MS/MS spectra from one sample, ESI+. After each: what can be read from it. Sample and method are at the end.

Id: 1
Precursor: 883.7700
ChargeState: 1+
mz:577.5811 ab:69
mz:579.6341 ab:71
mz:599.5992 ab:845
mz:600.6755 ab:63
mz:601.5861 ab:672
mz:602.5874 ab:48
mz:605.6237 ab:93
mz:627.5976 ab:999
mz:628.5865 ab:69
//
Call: Ion formula C55H104NaO6+; adduct and structure open. A better scan would help confirm this. Retention time: 1726 s.

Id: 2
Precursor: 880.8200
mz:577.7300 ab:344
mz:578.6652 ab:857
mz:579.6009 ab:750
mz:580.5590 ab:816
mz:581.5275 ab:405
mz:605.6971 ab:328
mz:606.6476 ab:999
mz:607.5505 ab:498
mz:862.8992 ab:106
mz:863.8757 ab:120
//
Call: Ion formula probably C55H108NO6+. The selected precursor is its M+2 isotope peak. Retention time: 1726 s.

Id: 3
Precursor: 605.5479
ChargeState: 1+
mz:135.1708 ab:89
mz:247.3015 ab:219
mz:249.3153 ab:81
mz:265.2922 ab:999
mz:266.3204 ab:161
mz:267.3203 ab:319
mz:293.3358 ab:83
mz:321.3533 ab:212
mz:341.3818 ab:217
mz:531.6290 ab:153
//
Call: Ion formula C39H73O4+; adduct and structure open. A better scan would help confirm this. Retention time: 1726 s.

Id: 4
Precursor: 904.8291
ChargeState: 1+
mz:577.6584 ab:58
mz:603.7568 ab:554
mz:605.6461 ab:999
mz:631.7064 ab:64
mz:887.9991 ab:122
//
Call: Ion formula probably C57H110NO6+. Likely class: Glycerolipids. A better scan would help confirm this. Confidence 0.84. Retention time: 1729 s.

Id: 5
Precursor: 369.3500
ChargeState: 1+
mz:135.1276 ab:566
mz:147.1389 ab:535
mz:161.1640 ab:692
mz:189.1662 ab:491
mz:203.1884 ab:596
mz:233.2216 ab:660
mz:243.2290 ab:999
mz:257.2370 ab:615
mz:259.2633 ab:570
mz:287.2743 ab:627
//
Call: Ion formula C27H45+; adduct and structure open. A better scan would help confirm this. Much of the strong signal is not assigned to this ion. Retention time: 1732 s.

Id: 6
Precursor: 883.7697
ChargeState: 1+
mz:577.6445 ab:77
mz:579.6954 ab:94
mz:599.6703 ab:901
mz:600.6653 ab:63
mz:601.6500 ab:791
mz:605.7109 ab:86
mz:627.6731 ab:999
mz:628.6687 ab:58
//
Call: Ion formula C55H104NaO6+; adduct and structure open. A better scan would help confirm this. Retention time: 1734 s.

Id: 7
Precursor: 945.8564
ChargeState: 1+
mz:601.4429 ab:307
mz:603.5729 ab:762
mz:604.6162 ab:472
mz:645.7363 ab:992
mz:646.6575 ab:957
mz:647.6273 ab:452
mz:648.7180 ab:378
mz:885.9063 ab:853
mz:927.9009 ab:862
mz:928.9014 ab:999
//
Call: Ion formula probably C59H113N2O6+. Another ion of the same compound would help confirm this. Retention time: 1736 s.

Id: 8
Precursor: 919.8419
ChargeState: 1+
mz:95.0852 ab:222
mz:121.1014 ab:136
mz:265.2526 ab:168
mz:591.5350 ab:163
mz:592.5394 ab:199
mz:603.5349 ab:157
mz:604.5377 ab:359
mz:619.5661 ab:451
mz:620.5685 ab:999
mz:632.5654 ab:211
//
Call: Ion formula probably C57H111N2O6+. Another ion of the same compound would help confirm this. Confidence 0.84. Retention time: 1736 s.

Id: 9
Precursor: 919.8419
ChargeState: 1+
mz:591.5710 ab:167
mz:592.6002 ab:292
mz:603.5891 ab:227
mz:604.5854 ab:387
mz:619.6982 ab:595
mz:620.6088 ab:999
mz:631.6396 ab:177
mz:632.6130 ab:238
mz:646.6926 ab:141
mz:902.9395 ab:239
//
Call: Ion formula probably C57H111N2O6+. Another ion of the same compound would help confirm this. Confidence 0.63. Retention time: 1736 s.

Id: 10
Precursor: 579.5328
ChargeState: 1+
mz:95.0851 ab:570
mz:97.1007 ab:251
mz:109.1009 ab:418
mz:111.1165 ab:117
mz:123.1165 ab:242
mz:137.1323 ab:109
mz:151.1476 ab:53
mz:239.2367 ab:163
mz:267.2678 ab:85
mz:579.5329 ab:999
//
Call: Ion formula probably C37H71O4+. Retention time: 1737 s.

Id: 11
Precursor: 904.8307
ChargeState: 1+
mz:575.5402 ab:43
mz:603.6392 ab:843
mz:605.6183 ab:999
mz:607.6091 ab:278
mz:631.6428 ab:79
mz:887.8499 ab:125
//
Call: Ion formula probably C57H110NO6+. Retention time: 1738 s.

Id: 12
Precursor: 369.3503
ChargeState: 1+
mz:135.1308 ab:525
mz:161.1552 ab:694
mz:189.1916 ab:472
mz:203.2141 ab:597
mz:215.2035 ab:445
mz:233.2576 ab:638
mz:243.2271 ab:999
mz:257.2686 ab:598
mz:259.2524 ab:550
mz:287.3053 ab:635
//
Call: Ion formula C27H45+; adduct and structure open. A better scan would help confirm this. Much of the strong signal is not assigned to this ion. Retention time: 1742 s.

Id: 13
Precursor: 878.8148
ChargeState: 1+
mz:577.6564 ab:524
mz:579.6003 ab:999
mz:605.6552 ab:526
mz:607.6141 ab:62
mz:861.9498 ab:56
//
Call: Ion formula probably C55H108NO6+. Retention time: 1742 s.

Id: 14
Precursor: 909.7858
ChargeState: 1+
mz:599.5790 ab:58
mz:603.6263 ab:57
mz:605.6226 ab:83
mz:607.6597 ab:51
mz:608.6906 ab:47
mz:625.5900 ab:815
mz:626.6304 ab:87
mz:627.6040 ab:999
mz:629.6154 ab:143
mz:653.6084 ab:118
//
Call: C57H106NaO6+; most likely C57H106O6 as [M+Na]+. No structure assigned. Likely class: Glycerolipids. A better scan would help confirm this. Confidence 0.89. Retention time: 1743 s.

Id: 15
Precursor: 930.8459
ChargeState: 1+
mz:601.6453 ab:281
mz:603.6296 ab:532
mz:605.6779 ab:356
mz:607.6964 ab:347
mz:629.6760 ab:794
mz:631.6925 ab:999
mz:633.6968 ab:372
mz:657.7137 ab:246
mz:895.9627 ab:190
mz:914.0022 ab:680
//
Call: Ion formula probably C59H112NO6+. Retention time: 1744 s.

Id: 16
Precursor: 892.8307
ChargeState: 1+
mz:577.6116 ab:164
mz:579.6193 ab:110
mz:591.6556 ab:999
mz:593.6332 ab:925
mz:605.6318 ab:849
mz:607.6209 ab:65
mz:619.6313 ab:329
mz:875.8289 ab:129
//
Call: Ion formula probably C56H110NO6+. Retention time: 1750 s.

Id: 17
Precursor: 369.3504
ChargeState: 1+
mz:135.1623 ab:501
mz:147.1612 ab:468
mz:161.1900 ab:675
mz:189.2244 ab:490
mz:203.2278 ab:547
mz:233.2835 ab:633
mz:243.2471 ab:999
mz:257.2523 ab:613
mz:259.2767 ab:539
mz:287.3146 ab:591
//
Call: Ion formula C27H45+; adduct and structure open. A better scan would help confirm this. Much of the strong signal is not assigned to this ion. Retention time: 1753 s.

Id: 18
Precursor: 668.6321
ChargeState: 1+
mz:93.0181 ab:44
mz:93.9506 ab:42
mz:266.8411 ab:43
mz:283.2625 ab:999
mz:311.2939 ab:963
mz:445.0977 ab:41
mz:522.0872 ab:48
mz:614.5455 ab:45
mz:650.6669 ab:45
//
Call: A weak lead: CE 18:1, C45H78O2, [M+NH4]+. Confidence 0.53. Retention time: 1756 s.

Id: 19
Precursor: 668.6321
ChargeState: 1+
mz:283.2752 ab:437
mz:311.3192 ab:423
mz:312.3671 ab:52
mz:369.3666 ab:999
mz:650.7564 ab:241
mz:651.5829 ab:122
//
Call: Ion formula C45H82NO2+; adduct and structure open. A better scan would help confirm this. Much of the strong signal is not assigned to this ion. Retention time: 1756 s.

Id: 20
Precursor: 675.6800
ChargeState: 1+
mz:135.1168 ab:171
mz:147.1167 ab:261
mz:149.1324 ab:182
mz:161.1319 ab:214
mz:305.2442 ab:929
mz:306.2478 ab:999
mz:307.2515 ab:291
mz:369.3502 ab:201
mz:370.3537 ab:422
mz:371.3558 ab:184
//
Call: Low-mass fragments fit 161.1319 C12H17+, 149.1324 C11H17+, 147.1167 C11H15+, 135.1168 C10H15+. Formula: undetermined. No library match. Retention time: 1757 s.

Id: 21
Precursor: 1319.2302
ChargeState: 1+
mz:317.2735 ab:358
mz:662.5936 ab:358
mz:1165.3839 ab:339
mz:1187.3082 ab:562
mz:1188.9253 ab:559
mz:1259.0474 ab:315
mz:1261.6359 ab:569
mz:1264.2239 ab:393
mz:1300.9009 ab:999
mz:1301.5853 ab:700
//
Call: Ion formula probably C90H160NO4+. Another ion of the same compound would help confirm this. Retention time: 1759 s.

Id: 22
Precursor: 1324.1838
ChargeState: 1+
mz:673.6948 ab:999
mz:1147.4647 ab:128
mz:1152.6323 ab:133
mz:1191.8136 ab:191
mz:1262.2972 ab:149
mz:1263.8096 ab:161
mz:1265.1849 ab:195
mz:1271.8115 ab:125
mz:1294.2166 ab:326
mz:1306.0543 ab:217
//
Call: Ion formula probably C90H156NaO4+. Another ion of the same compound would help confirm this. Retention time: 1759 s.

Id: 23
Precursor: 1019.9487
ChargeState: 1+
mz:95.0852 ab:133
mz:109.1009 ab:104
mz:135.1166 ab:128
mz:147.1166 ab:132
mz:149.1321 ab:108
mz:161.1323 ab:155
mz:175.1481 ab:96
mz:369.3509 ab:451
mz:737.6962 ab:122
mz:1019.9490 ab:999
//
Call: C72H123O2+; most likely C72H122O2 as [M+H]+. No structure assigned. A better scan would help confirm this. Confidence 0.71. Retention time: 1760 s.
Chance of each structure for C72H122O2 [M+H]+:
  25% CC(C)CCCC(C)C1CCC2C3CC=C4CC(CCCCCCCCC=CCCCCCCCC(=O)OC5CCC6(C)C(=CCC7C6CCC6(C)C(C(C)CCCC(C)C)CCC76)C5)CCC4(C)C3CCC12C
  75% none of these

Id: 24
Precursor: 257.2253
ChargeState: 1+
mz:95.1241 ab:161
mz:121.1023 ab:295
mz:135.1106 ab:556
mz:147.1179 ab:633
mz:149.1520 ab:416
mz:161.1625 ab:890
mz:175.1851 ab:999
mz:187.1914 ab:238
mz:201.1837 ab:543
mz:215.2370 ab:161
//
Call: Ion formula C19H29+; adduct and structure open. A better scan would help confirm this. Much of the strong signal is not assigned to this ion. Retention time: 1764 s.

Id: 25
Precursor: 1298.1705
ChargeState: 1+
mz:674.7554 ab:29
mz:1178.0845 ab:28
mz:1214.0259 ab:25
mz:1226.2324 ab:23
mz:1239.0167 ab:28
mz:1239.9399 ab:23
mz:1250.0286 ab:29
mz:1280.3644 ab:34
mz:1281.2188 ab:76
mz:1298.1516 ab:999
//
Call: Ion formula C90H153O4+; adduct and structure open. Another ion of the same compound would help confirm this. Retention time: 1765 s.

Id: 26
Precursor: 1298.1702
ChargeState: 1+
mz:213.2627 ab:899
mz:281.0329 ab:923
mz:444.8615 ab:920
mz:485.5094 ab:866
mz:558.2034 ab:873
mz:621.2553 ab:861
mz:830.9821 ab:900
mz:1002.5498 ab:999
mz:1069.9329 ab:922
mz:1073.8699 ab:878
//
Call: Ion formula C90H153O4+; adduct and structure open. Another ion of the same compound would help confirm this. Retention time: 1765 s.

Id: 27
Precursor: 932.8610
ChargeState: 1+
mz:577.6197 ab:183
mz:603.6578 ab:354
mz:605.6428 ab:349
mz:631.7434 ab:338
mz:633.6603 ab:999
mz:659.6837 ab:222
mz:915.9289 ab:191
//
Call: Ion formula probably C59H114NO6+. A better scan would help confirm this. Retention time: 1767 s.

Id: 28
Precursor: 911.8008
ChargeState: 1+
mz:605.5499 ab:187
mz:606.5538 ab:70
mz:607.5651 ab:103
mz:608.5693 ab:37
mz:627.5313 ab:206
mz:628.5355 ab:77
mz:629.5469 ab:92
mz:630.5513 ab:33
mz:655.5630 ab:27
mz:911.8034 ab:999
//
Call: C57H108NaO6+; most likely C57H108O6 as [M+Na]+. No structure assigned. Likely class: Glycerolipids. Confidence 0.87. Retention time: 1769 s.

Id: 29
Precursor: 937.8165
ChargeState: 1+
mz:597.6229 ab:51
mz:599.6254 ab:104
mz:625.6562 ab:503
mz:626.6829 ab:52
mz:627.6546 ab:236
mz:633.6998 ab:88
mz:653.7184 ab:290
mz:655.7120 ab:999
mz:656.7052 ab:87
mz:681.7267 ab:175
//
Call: C59H110NaO6+; most likely C59H110O6 as [M+Na]+. No structure assigned. Likely class: Glycerolipids. A better scan would help confirm this. Confidence 0.87. Retention time: 1771 s.

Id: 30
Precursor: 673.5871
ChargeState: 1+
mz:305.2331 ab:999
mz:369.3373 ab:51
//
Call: Ion formula C45H78NaO2+; adduct and structure open. A better scan would help confirm this. Much of the strong signal is not assigned to this ion. Retention time: 1773 s.

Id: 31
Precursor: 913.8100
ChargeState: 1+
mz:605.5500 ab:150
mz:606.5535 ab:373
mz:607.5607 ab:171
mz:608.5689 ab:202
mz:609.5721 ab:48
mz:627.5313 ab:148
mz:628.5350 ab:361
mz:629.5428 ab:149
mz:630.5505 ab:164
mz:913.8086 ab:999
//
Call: Ion formula probably C57H108NaO6+. The selected precursor is its M+2 isotope peak. Retention time: 1773 s.

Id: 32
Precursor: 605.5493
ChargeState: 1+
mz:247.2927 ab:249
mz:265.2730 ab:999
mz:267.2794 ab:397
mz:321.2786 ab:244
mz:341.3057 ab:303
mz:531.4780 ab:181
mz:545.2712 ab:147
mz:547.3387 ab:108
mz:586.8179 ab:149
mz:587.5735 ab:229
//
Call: Ion formula C39H73O4+; adduct and structure open. A better scan would help confirm this. Retention time: 1777 s.

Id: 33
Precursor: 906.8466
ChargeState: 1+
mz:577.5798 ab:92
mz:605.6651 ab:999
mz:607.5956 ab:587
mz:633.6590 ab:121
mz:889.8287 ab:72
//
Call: Ion formula probably C57H112NO6+. A better scan would help confirm this. Retention time: 1778 s.

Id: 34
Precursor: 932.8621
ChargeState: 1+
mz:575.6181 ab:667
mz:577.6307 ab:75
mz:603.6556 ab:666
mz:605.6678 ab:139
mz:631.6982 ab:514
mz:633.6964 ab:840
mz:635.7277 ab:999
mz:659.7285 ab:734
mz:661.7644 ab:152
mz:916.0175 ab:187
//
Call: Ion formula probably C59H114NO6+. Retention time: 1779 s.

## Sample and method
MS platform: LTQ Velos ETD
Study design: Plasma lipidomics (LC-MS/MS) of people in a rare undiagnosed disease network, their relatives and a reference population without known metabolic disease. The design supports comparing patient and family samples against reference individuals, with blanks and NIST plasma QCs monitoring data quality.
Method: LC-MS/MS lipidomics positive mode
Run type: pooled QC
Project: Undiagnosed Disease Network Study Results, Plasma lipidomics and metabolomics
